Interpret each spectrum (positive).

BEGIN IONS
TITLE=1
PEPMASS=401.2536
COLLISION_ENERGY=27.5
55.0550 29 C4H7+
57.0343 18 C3H5O+
67.0549 29 C5H7+
71.0499 31 C4H7O+
79.0548 28 C6H7+
81.0706 100 C6H9+
83.0862 23 C6H11+
85.0291 35 C4H5O2+
91.0548 21 C7H7+
93.0704 67 C7H9+
95.0859 69 C7H11+
97.0288 21 C5H5O2+
105.0702 39 C8H9+
107.0496 21 C7H7O+
107.0861 86 C8H11+
109.1014 50 C8H13+
117.0703 18 C9H9+
119.0858 57 C9H11+
121.1013 32 C9H13+
123.1169 56 C9H15+
125.0963 22 C8H13O+
127.1117 24 C8H15O+
133.1012 32 C10H13+
135.1172 98 C10H15+
143.1068 25 C8H15O2+
145.0648 23 C10H9O+
145.1011 21 C11H13+
147.1170 32 C11H15+
149.1328 33 C11H17+
159.1167 22 C12H15+
161.1320 25 C12H17+
167.0703 25 C9H11O3+
191.0703 26 C11H11O3+
203.1803 47 C15H23+
221.1903 31 C15H25O+
383.1498 20
END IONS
Ion C21H37O7+, likely [M+H]+ of C21H36O7; structure open. Confidence 0.74.

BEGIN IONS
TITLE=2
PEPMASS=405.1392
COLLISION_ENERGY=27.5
69.0343 3
76.0222 3
79.0549 3
81.0706 6 C6H9+
84.0450 5
85.0291 9 C4H5O2+
91.0547 3
95.0497 31 C6H7O+
97.0288 7 C5H5O2+
105.0703 4
107.0494 3
109.0652 5 C7H9O+
116.0167 5
119.0857 3
123.0080 4
123.0442 17 C7H7O2+
125.0235 66 C6H5O3+
131.0856 10 C10H11+
137.0598 6 C8H9O2+
139.0389 14 C7H7O3+
141.0184 3
141.0549 3
149.0959 4
151.0390 30 C8H7O3+
156.0842 3
162.0220 5
165.0548 16 C9H9O3+
167.0338 9 C8H7O4+
169.0495 7 C8H9O4+
191.1067 3
193.0499 4 C10H9O4+
209.1173 15 C12H17O3+
211.0600 100 C10H11O5+
229.0706 22 C10H13O6+
243.0864 22 C11H15O6+
259.1112 28
END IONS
[M+H]+ of C17H24O11; a weak lead is Kingiside, COC(=O)C1=COC(OC2OC(CO)C(O)C(O)C2O)C2C(C)OC(=O)CC12 or something close to it. Class: Organooxygen compounds. Confidence 0.67.
Possible structures for C17H24O11 [M+H]+ (probability): Kingiside, COC(=O)C1=COC(OC2OC(CO)C(O)C(O)C2O)C2C(C)OC(=O)CC12 (0.67) | COC(=O)C1=COC(OC2OC(CO)C(O)C(O)C2O)C(C2CO2)C1CC=O (0.06) | not listed (0.27)

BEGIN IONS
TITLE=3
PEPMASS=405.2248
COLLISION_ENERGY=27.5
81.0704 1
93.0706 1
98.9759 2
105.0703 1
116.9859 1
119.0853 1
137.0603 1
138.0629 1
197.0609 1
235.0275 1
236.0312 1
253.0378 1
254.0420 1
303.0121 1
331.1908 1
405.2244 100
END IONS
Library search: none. No confident formula. Small ions: 137.0603 C8H9O2+, 105.0703 C8H9+, 81.0704 C6H9+.

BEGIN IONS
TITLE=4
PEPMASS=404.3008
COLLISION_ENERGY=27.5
55.0188 6 C3H3O+
55.0550 13 C4H7+
57.0344 14 C3H5O+
57.0708 9 C4H9+
67.0550 43 C5H7+
69.0706 13 C5H9+
79.0549 32 C6H7+
81.0706 48 C6H9+
83.0497 14 C5H7O+
83.0863 9 C6H11+
91.0548 20 C7H7+
93.0704 37 C7H9+
95.0500 6 C6H7O+
95.0860 22 C7H11+
97.0654 9 C6H9O+
97.1016 10 C7H13+
99.0808 7 C6H11O+
104.9928 8
105.0703 9 C8H9+
107.0859 21 C8H11+
109.1016 7 C8H13+
117.0703 9 C9H9+
119.0859 9 C9H11+
121.1017 9 C9H13+
131.0856 10 C10H11+
133.1014 7 C10H13+
149.1326 13 C11H17+
159.1170 10 C12H15+
177.1271 7 C12H17O+
195.1385 8 C12H19O2+
269.1748 100
270.1785 9
275.1784 9
351.2519 12
374.0935 6
387.2292 7
END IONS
Ion C21H42NO6+, likely [M+NH4]+ of C21H38O6; structure open. Confidence 0.92.

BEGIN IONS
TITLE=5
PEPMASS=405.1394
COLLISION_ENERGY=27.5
53.0394 2
55.0188 2
57.0344 5 C3H5O+
61.0292 2
67.0549 3
69.0343 11 C4H5O+
81.0342 7 C5H5O+
85.0291 30 C4H5O2+
95.0497 51 C6H7O+
97.0289 15 C5H5O2+
99.0444 3
103.0394 2
109.0287 11 C6H5O2+
109.0651 2
111.0443 3
123.0083 2
123.0443 25 C7H7O2+
125.0235 41 C6H5O3+
126.0317 6
127.0392 11 C6H7O3+
137.0598 7 C8H9O2+
139.0389 19 C7H7O3+
141.0547 24 C7H9O3+
145.0497 11 C6H9O4+
147.0439 3
151.0390 87 C8H7O3+
155.0700 2
165.0548 10 C9H9O3+
167.0339 45 C8H7O4+
169.0496 52 C8H9O4+
193.0500 10 C10H9O4+
211.0601 100 C10H11O5+
212.0638 3
227.0912 3
229.0706 26 C10H13O6+
243.0867 15 C11H15O6+
END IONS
[M+H]+ of C17H24O11; a weak lead is Kingiside, COC(=O)C1=COC(OC2OC(CO)C(O)C(O)C2O)C2C(C)OC(=O)CC12 or something close to it. Confidence 0.68.
Possible structures for C17H24O11 [M+H]+ (probability): Kingiside, COC(=O)C1=COC(OC2OC(CO)C(O)C(O)C2O)C2C(C)OC(=O)CC12 (0.68) | COC(=O)C1=COC(OC2OC(CO)C(O)C(O)C2O)C(C2CO2)C1CC=O (0.06) | not listed (0.26)

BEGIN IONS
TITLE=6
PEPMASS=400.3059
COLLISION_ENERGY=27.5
55.0551 3
57.0706 1
67.0552 2
69.0707 5 C5H9+
70.0661 2
71.0863 6 C5H11+
81.0704 3
83.0862 3
88.0762 3
93.0704 3
95.0861 3
97.0654 2
97.1016 1
99.0809 5 C6H11O+
101.0601 1
102.0917 2
107.0859 2
109.1014 1
111.0813 2
149.1328 3
167.1431 1
171.1380 100 C10H19O2+
172.1414 3
177.1273 1
231.1592 5 C12H23O4+
338.3420 4
END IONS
Ion formula probably C22H42NO5+. Confidence 0.79.

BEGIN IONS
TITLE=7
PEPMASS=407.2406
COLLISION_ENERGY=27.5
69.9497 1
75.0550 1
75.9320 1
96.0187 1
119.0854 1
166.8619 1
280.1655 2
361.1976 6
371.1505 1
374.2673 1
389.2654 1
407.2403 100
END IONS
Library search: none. No confident formula. Small ions: 119.0854 C9H11+, 75.0550 C2H7N2O+.

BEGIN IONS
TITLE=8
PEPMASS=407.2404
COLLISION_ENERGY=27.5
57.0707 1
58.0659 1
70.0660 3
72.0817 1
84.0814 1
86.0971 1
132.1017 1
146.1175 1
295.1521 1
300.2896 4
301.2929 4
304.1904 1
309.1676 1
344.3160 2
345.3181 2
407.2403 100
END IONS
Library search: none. No confident formula. Small ions: 146.1175 C7H16NO2+, 84.0814 C5H10N+. Commonly read as 84.0814 (lysine or pipecolate immonium), though other structures fit.

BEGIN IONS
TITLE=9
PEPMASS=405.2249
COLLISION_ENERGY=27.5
55.0551 1 C4H7+
79.0552 1 C6H7+
95.0858 1 C7H11+
104.9928 1
193.0474 1 C8H10NaO4+
221.0415 2 C9H10NaO5+
262.9821 1
269.1064 1
291.0840 6 C13H16NaO6+
292.0892 1
307.1155 1 C14H20NaO6+ (loss of C7H14)
331.1872 1
335.1089 3
373.1264 1
405.2242 100 C21H34NaO6+ (precursor)
END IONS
Ion formula probably C21H34NaO6+. Confidence 0.81.

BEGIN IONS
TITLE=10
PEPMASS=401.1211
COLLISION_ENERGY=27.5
69.0342 1 C4H5O+
75.0184 1
85.0289 2 C4H5O2+
97.0287 2 C5H5O2+
119.0198 1
145.0491 1 C6H9O4+
181.0502 1 C9H9O4+
222.1118 1
243.1608 1
272.0112 1
307.3372 1
401.1204 100 C19H22NaO8+ (precursor)
END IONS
Ion formula probably C19H22NaO8+. Confidence 0.52.
Possible structures for C19H22O8 [M+Na]+ (probability): OCC1OC(Oc2cc(OCc3ccccc3)ccc2O)C(O)C(O)C1O (0.11) | not listed (0.89)

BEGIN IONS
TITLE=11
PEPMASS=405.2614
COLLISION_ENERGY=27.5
55.0552 1 C4H7+
59.9728 1
63.9389 1
67.0551 2 C5H7+
69.0707 1 C5H9+
72.9620 1
79.0549 2 C6H7+
81.0707 1 C6H9+
83.0863 1 C6H11+
91.0548 1 C7H7+
93.0705 1 C7H9+
95.0860 1 C7H11+
105.0702 1 C8H9+
107.0859 1 C8H11+
109.1019 1 C8H13+
111.0811 1
113.0003 8
119.0244 1
119.0857 1 C9H11+
121.1015 1
135.0803 1
135.1171 1 C10H15+
157.1017 1 C12H13+
159.1161 1
169.0262 6
193.1196 1
223.1320 1
253.1411 17 C12H22NaO4+
253.1660 1
254.1443 1
289.1776 5 C16H26NaO3+
319.1873 5
387.2171 1
405.2611 100 C22H38NaO5+ (precursor)
END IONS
Ion formula probably C22H38NaO5+. Confidence 0.87.
Possible structures for C22H38O5 [M+Na]+ (probability): Unoprostone, CCCCCCCC(=O)CCC1C(O)CC(O)C1CC=CCCCC(=O)O (0.10) | 15(R)-15-methyl Prostaglandin F2-alpha methyl ester, CCCCCC(C)(O)C=CC1C(O)CC(O)C1CC=CCCCC(=O)OC (0.03) | not listed (0.87)

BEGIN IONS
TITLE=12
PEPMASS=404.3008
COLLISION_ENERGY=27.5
55.0552 21 C4H7+
56.9657 32
57.0343 21 C3H5O+
67.0551 72 C5H7+
69.0705 19 C5H9+
71.0863 14 C5H11+
79.0549 41 C6H7+
81.0706 63 C6H9+
83.0496 15 C5H7O+
83.0863 19 C6H11+
91.0547 28 C7H7+
93.0704 71 C7H9+
95.0494 9 C6H7O+
95.0861 35 C7H11+
97.1015 11 C7H13+
99.0810 18 C6H11O+
105.0701 19 C8H9+
107.0858 30 C8H11+
109.1013 10 C8H13+
117.0703 10 C9H9+
119.0860 9 C9H11+
121.1014 17 C9H13+
125.0962 10 C8H13O+
131.0855 13 C10H11+
133.1015 14 C10H13+
149.1324 22 C11H17+
151.1118 14 C10H15O+
159.1170 23 C12H15+
161.1325 12 C12H17+
177.1276 21 C12H17O+
179.1431 9 C12H19O+
195.1383 10 C12H19O2+
269.1747 100
277.2159 17 C18H29O2+
317.1059 15
351.2520 31
END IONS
Ion C21H42NO6+, likely [M+NH4]+ of C21H38O6; structure open. Confidence 0.95.

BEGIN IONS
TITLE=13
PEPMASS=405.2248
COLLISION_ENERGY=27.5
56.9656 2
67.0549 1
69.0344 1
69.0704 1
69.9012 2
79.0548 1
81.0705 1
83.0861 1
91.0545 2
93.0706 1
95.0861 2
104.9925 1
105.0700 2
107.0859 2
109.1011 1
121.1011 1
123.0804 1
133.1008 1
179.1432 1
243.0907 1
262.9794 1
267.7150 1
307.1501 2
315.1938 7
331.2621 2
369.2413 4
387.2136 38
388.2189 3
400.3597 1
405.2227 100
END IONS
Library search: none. No confident formula. Small ions: 107.0859 C8H11+, 91.0545 C7H7+.

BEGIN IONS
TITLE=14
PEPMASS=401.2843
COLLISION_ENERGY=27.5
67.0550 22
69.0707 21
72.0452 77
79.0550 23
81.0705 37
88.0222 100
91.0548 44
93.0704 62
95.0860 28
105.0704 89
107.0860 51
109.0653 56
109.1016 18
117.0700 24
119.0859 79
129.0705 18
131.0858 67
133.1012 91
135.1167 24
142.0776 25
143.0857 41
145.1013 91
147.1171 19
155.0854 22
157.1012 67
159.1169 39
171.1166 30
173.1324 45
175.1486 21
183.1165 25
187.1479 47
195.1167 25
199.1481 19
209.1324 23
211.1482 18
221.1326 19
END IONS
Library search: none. No confident formula. Small ions: 173.1324 C13H17+, 159.1169 C12H15+, 157.1012 C12H13+, 155.0854 C12H11+, 147.1171 C11H15+, 145.1013 C11H13+, 143.0857 C11H11+, 135.1167 C10H15+, 133.1012 C10H13+, 131.0858 C10H11+, 129.0705 C10H9+, 119.0859 C9H11+, 117.0700 C9H9+, 109.1016 C8H13+, 109.0653 C7H9O+, 107.0860 C8H11+, 105.0704 C8H9+, 95.0860 C7H11+, 93.0704 C7H9+, 91.0548 C7H7+, 81.0705 C6H9+. Commonly read as 91.0548 (benzyl or tropylium), though other structures fit.

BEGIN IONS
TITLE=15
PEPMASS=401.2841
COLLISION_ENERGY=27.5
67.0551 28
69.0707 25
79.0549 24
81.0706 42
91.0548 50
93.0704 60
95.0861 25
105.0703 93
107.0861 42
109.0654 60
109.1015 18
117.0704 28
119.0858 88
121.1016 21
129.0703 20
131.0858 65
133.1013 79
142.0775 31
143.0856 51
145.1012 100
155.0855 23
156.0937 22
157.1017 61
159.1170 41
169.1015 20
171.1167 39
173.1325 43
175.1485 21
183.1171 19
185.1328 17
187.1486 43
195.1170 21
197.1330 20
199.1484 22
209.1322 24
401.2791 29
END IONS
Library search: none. No confident formula. Small ions: 173.1325 C13H17+, 171.1167 C13H15+, 169.1015 C13H13+, 159.1170 C12H15+, 157.1017 C12H13+, 155.0855 C12H11+, 145.1012 C11H13+, 143.0856 C11H11+, 133.1013 C10H13+, 131.0858 C10H11+, 129.0703 C10H9+, 121.1016 C9H13+, 119.0858 C9H11+, 117.0704 C9H9+, 109.1015 C8H13+, 109.0654 C7H9O+, 107.0861 C8H11+, 105.0703 C8H9+, 95.0861 C7H11+, 93.0704 C7H9+, 91.0548 C7H7+. Commonly read as 91.0548 (benzyl or tropylium), though other structures fit.

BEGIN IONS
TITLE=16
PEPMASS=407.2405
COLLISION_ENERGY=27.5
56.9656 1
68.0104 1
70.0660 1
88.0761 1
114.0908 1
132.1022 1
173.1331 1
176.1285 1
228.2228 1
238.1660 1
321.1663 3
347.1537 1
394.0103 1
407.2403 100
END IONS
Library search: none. No confident formula. Small ions: 173.1331 C13H17+, 132.1022 C6H14NO2+, 88.0761 C4H10NO+.
